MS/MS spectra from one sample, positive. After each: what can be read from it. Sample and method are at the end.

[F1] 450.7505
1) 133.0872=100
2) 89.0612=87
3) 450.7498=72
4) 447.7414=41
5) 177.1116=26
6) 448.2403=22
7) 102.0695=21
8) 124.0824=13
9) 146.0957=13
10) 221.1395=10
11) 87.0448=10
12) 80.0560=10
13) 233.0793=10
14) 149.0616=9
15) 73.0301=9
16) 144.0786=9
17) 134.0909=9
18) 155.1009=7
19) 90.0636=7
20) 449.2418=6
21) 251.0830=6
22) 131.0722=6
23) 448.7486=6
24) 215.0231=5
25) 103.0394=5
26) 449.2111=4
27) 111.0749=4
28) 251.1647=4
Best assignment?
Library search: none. No formula scored well. By mass alone: 89.0612 C4H9O2+, 87.0448 C4H7O2+, 73.0301 C3H5O2+. Commonly read as 89.0612 (polyethylene glycol unit), though other structures fit. Retention 3.8 min.

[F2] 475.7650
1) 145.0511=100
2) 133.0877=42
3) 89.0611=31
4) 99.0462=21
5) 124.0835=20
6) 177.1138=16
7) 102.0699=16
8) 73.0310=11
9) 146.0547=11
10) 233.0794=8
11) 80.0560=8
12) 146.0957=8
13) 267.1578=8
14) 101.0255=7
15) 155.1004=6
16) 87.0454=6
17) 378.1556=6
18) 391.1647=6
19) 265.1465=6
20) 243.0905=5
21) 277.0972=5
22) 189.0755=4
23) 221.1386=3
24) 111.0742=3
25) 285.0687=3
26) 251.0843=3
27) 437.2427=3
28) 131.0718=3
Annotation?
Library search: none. No formula scored well. By mass alone: 99.0462 C5H7O2+, 89.0611 C4H9O2+, 87.0454 C4H7O2+. Commonly read as 89.0611 (polyethylene glycol unit), though other structures fit. Retention 4.0 min.

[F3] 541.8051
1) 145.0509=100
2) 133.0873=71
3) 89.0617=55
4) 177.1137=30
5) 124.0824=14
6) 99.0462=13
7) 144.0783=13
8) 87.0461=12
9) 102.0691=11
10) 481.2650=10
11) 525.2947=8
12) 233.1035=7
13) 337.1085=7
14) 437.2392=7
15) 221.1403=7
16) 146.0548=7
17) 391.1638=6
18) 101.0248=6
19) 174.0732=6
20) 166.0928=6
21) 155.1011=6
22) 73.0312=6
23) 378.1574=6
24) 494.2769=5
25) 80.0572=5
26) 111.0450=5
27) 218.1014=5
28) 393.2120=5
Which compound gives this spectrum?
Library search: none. No formula scored well. By mass alone: 99.0462 C5H7O2+, 89.0617 C4H9O2+, 87.0461 C4H7O2+. Commonly read as 89.0617 (polyethylene glycol unit), though other structures fit. Retention 4.1 min.

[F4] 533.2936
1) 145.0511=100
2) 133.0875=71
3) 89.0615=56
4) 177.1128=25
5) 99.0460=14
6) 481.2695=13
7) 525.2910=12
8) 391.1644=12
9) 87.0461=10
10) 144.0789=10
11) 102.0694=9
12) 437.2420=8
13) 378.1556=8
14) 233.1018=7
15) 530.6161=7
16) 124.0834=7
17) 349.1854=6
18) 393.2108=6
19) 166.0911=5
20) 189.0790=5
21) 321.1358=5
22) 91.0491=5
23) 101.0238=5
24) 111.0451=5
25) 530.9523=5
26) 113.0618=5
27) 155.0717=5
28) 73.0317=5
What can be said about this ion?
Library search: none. No formula scored well. By mass alone: 89.0615 C4H9O2+, 87.0461 C4H7O2+. Commonly read as 89.0615 (polyethylene glycol unit), though other structures fit. Retention 4.1 min.

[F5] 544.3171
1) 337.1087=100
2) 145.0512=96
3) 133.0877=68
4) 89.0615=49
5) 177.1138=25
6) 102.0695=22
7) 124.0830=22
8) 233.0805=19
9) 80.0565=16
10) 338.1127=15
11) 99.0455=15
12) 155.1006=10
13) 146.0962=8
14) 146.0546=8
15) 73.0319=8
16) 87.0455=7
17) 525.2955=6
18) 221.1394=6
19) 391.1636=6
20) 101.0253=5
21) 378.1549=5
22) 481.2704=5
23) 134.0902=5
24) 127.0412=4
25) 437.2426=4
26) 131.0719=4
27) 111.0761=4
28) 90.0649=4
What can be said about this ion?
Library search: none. No formula scored well. By mass alone: 89.0615 C4H9O2+, 87.0455 C4H7O2+. Commonly read as 89.0615 (polyethylene glycol unit), though other structures fit. Retention 4.1 min.

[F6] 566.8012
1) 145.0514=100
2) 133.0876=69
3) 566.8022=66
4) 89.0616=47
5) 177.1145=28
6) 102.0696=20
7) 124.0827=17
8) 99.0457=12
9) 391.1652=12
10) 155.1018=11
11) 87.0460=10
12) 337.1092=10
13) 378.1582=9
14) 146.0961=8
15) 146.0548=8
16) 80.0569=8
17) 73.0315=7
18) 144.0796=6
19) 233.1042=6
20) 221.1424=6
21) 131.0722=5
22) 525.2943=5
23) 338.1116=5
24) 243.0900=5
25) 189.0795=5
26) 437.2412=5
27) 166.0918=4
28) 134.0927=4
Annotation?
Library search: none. No formula scored well. By mass alone: 89.0616 C4H9O2+, 87.0460 C4H7O2+. Commonly read as 89.0616 (polyethylene glycol unit), though other structures fit. Retention 4.1 min.

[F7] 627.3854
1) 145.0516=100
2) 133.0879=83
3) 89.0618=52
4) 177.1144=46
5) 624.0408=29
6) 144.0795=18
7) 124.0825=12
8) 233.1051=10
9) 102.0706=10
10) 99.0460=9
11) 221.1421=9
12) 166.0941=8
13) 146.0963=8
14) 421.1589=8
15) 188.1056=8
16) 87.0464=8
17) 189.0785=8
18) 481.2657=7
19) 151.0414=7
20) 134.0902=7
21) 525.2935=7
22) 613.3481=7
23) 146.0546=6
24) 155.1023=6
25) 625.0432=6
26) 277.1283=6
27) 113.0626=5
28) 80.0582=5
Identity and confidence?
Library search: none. No formula scored well. By mass alone: 89.0618 C4H9O2+, 87.0464 C4H7O2+. Commonly read as 89.0618 (polyethylene glycol unit), though other structures fit. Retention 4.3 min.

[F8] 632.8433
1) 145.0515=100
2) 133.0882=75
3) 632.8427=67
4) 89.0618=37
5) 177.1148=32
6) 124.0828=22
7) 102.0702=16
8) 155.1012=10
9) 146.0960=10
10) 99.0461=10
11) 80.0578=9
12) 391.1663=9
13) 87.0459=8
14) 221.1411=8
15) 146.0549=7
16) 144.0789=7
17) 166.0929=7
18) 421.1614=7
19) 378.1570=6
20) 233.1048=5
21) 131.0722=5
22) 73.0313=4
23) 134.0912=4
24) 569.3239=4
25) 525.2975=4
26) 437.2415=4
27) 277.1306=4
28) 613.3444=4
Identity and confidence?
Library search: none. No formula scored well. By mass alone: 89.0618 C4H9O2+, 87.0459 C4H7O2+. Commonly read as 89.0618 (polyethylene glycol unit), though other structures fit. Retention 4.3 min.

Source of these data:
Organism: Homo sapiens
Instrument: maXis
Preparation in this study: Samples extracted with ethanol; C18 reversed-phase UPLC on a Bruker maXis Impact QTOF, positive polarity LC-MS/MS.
Material: feces
Method: C18 RP-UPLC maXis Impact positive mode
Clinical group: healthy late preterm infant
Tags: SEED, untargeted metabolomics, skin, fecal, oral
